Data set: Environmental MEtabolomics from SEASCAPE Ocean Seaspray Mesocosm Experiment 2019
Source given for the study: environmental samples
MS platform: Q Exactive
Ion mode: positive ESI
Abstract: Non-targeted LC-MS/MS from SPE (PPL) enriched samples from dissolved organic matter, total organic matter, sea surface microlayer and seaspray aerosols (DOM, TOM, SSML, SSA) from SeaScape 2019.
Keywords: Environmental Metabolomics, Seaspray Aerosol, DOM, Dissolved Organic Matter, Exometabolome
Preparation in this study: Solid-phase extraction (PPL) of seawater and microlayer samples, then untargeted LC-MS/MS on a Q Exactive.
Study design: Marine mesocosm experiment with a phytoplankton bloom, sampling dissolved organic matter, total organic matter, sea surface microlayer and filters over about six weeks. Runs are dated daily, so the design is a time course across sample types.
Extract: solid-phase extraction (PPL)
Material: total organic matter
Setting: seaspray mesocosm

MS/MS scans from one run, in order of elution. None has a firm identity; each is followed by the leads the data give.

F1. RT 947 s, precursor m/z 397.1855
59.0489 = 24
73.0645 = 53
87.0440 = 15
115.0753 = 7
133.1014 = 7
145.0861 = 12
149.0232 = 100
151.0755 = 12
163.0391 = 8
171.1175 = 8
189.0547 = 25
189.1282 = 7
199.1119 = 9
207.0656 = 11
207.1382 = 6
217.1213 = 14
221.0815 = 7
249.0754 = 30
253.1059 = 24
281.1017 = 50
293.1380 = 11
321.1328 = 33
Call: C20H29O8+; most likely C20H28O8 as [M+H]+. No structure assigned.
Annotated peaks: 321.1328 C17H21O6+ (C3H8O2 lost); 293.1380 C16H21O5+; 281.1017 C14H17O6+; 253.1059 C13H17O5+; 249.0754 C13H13O5+; 221.0815 C12H13O4+; 217.1213 C14H17O2+; 207.1382 C13H19O2+; 207.0656 C11H11O4+; 199.1119 C14H15O+; 189.0547 C11H9O3+; 171.1175 C13H15+; 163.0391 C9H7O3+; 151.0755 C9H11O2+; 149.0232 C8H5O3+; 145.0861 C7H13O3+; 133.1014 C10H13+; 115.0753 C6H11O2+; 87.0440 C4H7O2+; 73.0645 C4H9O+; 59.0489 C3H7O+

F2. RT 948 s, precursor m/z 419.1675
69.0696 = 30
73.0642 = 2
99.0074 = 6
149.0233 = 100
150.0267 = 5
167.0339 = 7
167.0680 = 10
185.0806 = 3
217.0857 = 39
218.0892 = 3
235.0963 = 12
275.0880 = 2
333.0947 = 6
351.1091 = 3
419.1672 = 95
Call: Ion formula probably C20H28NaO8+. Another ion of the same compound would help confirm this.
Annotated peaks: 419.1672 precursor; 333.0947 C15H18NaO7+ (C5H10O lost); 235.0963 C13H15O4+; 217.0857 C13H13O3+; 167.0680 C7H12NaO3+; 167.0339 C8H7O4+; 149.0233 C8H5O3+; 99.0074 C4H3O3+; 69.0696 C5H9+

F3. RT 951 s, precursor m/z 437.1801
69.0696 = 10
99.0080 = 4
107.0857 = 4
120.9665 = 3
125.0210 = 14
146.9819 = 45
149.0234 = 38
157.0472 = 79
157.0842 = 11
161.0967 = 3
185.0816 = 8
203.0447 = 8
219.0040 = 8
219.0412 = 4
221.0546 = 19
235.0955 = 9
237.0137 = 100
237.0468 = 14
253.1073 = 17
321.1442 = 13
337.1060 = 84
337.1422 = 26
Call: Composition C22H29O9+; not identified further. This scan alone may not settle the call. Much of the strong signal is not assigned to this ion.

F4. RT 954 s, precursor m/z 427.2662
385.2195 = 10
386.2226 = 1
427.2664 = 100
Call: C21H40NaO7+; most likely C21H40O7 as [M+Na]+. No structure assigned. Another ion of the same compound would help confirm this.
Annotated peaks: 427.2664 precursor; 385.2195 C18H34NaO7+ (C3H6 lost)

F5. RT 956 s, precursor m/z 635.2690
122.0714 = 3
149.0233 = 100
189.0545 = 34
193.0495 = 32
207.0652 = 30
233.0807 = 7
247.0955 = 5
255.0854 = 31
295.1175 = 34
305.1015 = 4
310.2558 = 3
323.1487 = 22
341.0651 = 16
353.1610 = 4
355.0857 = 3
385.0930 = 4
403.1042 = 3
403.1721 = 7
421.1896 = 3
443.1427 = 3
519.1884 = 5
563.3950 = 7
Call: C32H43O13+; most likely C32H42O13 as [M+H]+. No structure assigned. Another ion of the same compound would help confirm this.
Annotated peaks: 341.0651 C18H13O7+; 323.1487 C17H23O6+; 295.1175 C15H19O6+; 255.0854 C12H15O6+; 247.0955 C14H15O4+; 233.0807 C13H13O4+; 207.0652 C11H11O4+; 193.0495 C10H9O4+; 189.0545 C11H9O3+; 149.0233 C8H5O3+

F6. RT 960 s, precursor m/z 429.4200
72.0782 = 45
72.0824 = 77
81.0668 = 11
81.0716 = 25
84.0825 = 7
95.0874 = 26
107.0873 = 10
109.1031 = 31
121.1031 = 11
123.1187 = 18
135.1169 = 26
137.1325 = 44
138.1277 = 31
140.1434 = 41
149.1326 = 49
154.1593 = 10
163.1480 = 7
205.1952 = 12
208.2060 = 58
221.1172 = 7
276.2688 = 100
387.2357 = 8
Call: C29H53N2+; most likely C29H52N2 as [M+H]+. No structure assigned.
Ranked candidates for C29H52N2 [M+H]+: 0.12 CC(C)=CCCC(C)=CCCC(C)=CCNCCCCNCC=C(C)CCC=C(C)C (in silico); 0.09 CC(C)=CCNCCCCN(CC=C(C)C)CC1C(C)=CCC2C(C)(C)CCCC12C; 0.79 other
Annotated peaks: 276.2688 C19H34N+; 208.2060 C14H26N+; 205.1952 C15H25+; 163.1480 C12H19+; 154.1593 C10H20N+; 149.1326 C11H17+; 140.1434 C9H18N+; 138.1277 C9H16N+; 137.1325 C10H17+; 135.1169 C10H15+

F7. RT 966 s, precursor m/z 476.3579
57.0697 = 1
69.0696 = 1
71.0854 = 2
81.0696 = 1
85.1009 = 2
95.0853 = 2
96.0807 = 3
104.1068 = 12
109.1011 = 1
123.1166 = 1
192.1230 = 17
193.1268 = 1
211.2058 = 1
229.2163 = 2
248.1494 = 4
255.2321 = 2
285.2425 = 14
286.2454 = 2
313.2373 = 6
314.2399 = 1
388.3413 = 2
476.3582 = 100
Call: Ion formula probably C25H50NO7+.
Ranked candidates for C25H49NO7 [M+H]+: 0.15 CCCCCCCCCCCCCC(=O)OCC(O)COCC(OCC[N+](C)(C)C)C(=O)[O-] (in silico); 0.85 other
Annotated peaks: 476.3582 precursor; 388.3413 C22H46NO4+ (C3H4O3 lost); 313.2373 C18H33O4+; 285.2425 C17H33O3+; 255.2321 C16H31O2+; 248.1494 C11H22NO5+; 229.2163 C14H29O2+; 211.2058 C14H27O+; 192.1230 C8H18NO4+; 123.1166 C9H15+; 109.1011 C8H13+; 104.1068 C5H14NO+; 96.0807 C6H10N+; 95.0853 C7H11+; 85.1009 C6H13+; 81.0696 C6H9+; 71.0854 C5H11+; 69.0696 C5H9+; 57.0697 C4H9+

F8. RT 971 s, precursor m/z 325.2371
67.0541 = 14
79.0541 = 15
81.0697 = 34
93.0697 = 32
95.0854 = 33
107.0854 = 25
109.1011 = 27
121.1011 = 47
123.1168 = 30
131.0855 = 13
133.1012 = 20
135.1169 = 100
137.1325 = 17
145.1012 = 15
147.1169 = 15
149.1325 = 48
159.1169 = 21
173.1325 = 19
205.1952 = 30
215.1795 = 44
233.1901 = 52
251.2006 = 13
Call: Probably MG 16:3, C19H32O4, as [M+H]+.
Annotated peaks: 251.2006 C16H27O2+ (C3H6O2 lost); 233.1901 C16H25O+ (C3H8O3 lost); 215.1795 C16H23+; 205.1952 C15H25+; 173.1325 C13H17+; 159.1169 C12H15+; 149.1325 C11H17+; 147.1169 C11H15+; 145.1012 C11H13+; 137.1325 C10H17+; 135.1169 C10H15+; 133.1012 C10H13+; 131.0855 C10H11+; 123.1168 C9H15+; 121.1011 C9H13+; 109.1011 C8H13+; 107.0854 C8H11+; 95.0854 C7H11+; 93.0697 C7H9+; 81.0697 C6H9+; 79.0541 C6H7+; 67.0541 C5H7+
